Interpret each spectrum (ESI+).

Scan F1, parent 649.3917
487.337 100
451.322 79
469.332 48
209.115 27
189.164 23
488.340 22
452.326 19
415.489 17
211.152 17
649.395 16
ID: Ion formula probably C34H58NaO10+. This scan alone may not settle the call. Eluted at 285 s.

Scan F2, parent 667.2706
345.132 100
363.143 39
346.143 14
364.144 13
249.085 11
347.142 10
343.117 9 C19H19O6+
348.079 8
242.081 8
607.269 8
ID: Ion formula probably C34H44NaO12+. Eluted at 231 s.

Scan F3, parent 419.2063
209.117 100 C12H17O3+
194.094 48 C11H14O3+•
181.085 28 C10H13O3+
247.120 19
178.098 18 C11H14O2+•
261.125 15
284.173 15
159.995 14
399.143 14
185.009 13
ID: Likely formula C23H30O7 ([M+H]+, ion C23H31O7+). Eluted at 284 s.
Possible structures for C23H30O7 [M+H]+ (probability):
  COc1cc(CC(C)Oc2c(OC)cc(C=CCO)cc2OC)cc(OC)c1OC: 0.20
  other: 0.80

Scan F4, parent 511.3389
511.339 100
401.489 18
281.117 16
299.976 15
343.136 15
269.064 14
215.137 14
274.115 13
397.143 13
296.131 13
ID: Ion formula probably C30H48NaO5+. This scan alone may not settle the call. Some main peaks are unassigned, so the spectrum may be mixed. Eluted at 335 s.

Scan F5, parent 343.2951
240.232 100 C15H30NO+ (C4H9NO2 lost)
241.234 17
183.173 10
244.092 10
187.148 8 C14H19+ (C5H20N2O3 lost)
233.151 8
242.237 8
304.823 8
263.193 8
277.141 7
ID: The ion is C19H39N2O3+. This scan alone may not settle the call. Eluted at 312 s.

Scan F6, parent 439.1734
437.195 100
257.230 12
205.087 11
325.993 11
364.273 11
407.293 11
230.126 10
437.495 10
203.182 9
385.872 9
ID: Ion formula probably C23H28NaO7+. Another ion of the same compound would help confirm this. Some main peaks are unassigned, so the spectrum may be mixed. Eluted at 348 s.

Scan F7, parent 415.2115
209.117 100 C12H17O3+
194.093 40 C11H14O3+•
246.135 10
177.089 10
178.108 9
197.142 8
395.191 8
179.101 8
359.223 8
181.089 7
ID: Likely formula C24H30O6 ([M+H]+, ion C24H31O6+). This scan alone may not settle the call. Eluted at 349 s.

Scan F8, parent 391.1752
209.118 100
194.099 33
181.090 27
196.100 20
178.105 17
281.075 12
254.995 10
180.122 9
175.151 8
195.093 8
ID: Likely formula C21H26O7 ([M+H]+, ion C21H27O7+). Some main peaks are unassigned, so the spectrum may be mixed. Eluted at 339 s.

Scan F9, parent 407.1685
209.118 100 C12H17O3+ (C9H10O5 lost)
194.095 33
165.054 12 C9H9O3+
203.073 12
195.096 12
258.064 11
258.040 10
173.100 10
210.139 10
199.109 9
ID: Ion formula probably C21H27O8+. Another ion of the same compound would help confirm this. Eluted at 311 s.

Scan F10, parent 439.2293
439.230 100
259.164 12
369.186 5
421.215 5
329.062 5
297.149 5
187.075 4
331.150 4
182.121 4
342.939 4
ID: Ion formula probably C21H36NaO8+. This scan alone may not settle the call. Eluted at 236 s.

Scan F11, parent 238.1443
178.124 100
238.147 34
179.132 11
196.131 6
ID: The ion is C13H20NO3+. This scan alone may not settle the call. Eluted at 294 s.

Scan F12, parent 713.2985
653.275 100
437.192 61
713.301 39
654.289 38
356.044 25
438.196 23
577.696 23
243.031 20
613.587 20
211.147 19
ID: Ion formula probably C32H50NaO16+. This scan alone may not settle the call. Eluted at 352 s.

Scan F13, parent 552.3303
184.072 100 C5H15NO4P+
392.974 17
389.209 16 C19H34O6P+ (C7H17NO3 lost)
321.133 16
550.431 15
256.095 15 C8H19NO6P+
240.059 14
456.264 13 C24H41O6P+•
534.243 13
265.080 12
ID: Ion formula probably C26H51NO9P+. This scan alone may not settle the call. Eluted at 323 s.

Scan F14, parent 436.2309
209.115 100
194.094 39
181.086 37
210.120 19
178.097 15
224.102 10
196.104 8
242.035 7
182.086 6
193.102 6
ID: Ion formula probably C23H34NO7+. This scan alone may not settle the call. Eluted at 319 s.

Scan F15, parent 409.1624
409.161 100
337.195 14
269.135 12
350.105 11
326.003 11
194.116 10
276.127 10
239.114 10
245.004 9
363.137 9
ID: Ion formula probably C22H26NaO6+. This scan alone may not settle the call. Eluted at 320 s.

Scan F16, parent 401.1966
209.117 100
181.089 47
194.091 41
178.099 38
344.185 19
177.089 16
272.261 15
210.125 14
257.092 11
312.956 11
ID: The ion is C23H29O6+. Some main peaks are unassigned, so the spectrum may be mixed. Eluted at 318 s.

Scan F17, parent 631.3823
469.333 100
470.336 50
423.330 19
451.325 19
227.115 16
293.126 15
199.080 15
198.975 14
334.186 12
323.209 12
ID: Ion formula probably C36H55O9+. Eluted at 343 s.

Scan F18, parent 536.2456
476.226 100 C23H35NNaO8+ (C2H4O2 lost)
536.248 89 C25H39NNaO10+ precursor
416.203 56 C21H31NNaO6+ (C4H8O4 lost)
214.159 43 C15H20N+
477.224 35
356.189 32 C14H30NO9+ (C11H9NaO lost)
283.073 15
173.083 13 C11H11NO+•
418.202 13
179.103 12 C9H16NaO2+
ID: Ion formula probably C25H39NNaO10+. Eluted at 340 s.

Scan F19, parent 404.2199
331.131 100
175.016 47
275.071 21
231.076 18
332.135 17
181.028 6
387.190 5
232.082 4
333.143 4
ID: Reads as metal adduct ion. Eluted at 345 s.

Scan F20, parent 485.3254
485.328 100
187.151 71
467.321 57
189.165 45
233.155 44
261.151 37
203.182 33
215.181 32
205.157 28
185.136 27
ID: The ion is C30H45O5+. Eluted at 355 s.

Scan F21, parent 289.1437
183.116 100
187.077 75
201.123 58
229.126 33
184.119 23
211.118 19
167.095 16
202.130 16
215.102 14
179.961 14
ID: Ion formula probably C17H21O4+. Some main peaks are unassigned, so the spectrum may be mixed. Eluted at 291 s.

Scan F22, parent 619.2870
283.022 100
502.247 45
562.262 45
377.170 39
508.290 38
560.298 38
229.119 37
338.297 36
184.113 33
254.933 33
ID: Ion formula probably C27H49NaO12P+. This scan alone may not settle the call. Eluted at 360 s.

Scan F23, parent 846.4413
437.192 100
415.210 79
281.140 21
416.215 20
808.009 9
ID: Ion formula probably C48H64NO12+. Another ion of the same compound would help confirm this. Eluted at 350 s.

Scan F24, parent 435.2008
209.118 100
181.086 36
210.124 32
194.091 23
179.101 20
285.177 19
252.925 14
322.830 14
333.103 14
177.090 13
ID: Ion formula probably C23H31O8+. Eluted at 316 s.

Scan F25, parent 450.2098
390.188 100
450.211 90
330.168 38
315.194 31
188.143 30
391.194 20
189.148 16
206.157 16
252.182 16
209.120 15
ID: Mass differences fit C2H4O2 to 390.188. Eluted at 325 s.

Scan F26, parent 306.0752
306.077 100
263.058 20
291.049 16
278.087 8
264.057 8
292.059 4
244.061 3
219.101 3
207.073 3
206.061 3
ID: Ion formula probably C18H12NO4+. Eluted at 249 s.

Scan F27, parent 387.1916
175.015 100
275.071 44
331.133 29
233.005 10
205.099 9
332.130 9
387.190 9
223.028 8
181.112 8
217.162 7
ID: Ion formula probably C21H27N2O5+. Eluted at 343 s.

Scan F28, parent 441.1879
232.072 100 C13H12O4+•
218.052 17
209.115 12 C10H18NaO3+
175.111 12 C12H15O+
410.172 12
176.893 11
202.063 11
229.082 11
287.060 10
191.140 10 C11H20NaO+
ID: Ion formula probably C23H30NaO7+. Eluted at 317 s.
Possible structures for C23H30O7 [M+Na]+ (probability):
  COc1cc(CC(C)Oc2c(OC)cc(C=CCO)cc2OC)cc(OC)c1OC: 0.06
  COc1cc(CC(C)Oc2c(OC)cc(CCC=O)cc2OC)cc(OC)c1OC (in silico): 0.04
  COc1cc(CC(C)Oc2c(OC)cc(CC3CO3)cc2OC)cc(OC)c1OC (in silico): 0.03
  other: 0.87

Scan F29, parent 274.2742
274.274 100 C16H36NO2+ precursor
256.264 26 C16H34NO+ (H2O lost)
257.262 5
230.246 3
212.238 3 C14H30N+ (C2H6O2 lost)
231.261 2
228.247 2
213.127 2
203.105 2
248.981 2
ID: The ion is C16H36NO2+. This scan alone may not settle the call. Eluted at 318 s.

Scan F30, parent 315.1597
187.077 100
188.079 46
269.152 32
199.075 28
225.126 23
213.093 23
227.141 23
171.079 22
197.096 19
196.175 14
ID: The ion is C19H23O4+. This scan alone may not settle the call. Eluted at 299 s.

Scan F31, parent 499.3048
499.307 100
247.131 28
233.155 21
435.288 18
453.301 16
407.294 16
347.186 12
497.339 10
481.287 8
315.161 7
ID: The ion is C30H43O6+. Eluted at 314 s.

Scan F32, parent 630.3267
229.123 100 C15H17O2+
247.134 44 C15H19O3+
201.128 41 C14H17O+
183.117 38 C14H15+
230.125 16
211.111 15 C15H15O+
189.091 14 C12H13O2+
187.112 14 C13H15O+
219.138 11 C14H19O2+
265.142 8 C15H21O4+
ID: Likely formula C34H44O10 ([M+NH4]+, ion C34H48NO10+). Eluted at 290 s.

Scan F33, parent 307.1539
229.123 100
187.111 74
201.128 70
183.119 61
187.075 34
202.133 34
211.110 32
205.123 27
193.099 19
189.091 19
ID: The ion is C17H23O5+. Another ion of the same compound would help confirm this. Eluted at 289 s.

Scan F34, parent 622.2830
622.282 100 C29H45NNaO12+ precursor
562.264 86
502.238 51
240.175 39 C17H22N+
442.220 22 C23H33NNaO6+ (C6H12O6 lost)
540.007 21
563.273 21 C29H41NO10+•
503.255 19
565.201 12
558.009 12
ID: Ion formula probably C29H45NNaO12+. Eluted at 354 s.

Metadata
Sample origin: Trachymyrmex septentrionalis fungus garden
Acquired on: maXis
Extract: dichloromethane/methanol
Material: fungus garden
Method: C18 reversed phase, ESI, maXis Q-TOF
Dataset: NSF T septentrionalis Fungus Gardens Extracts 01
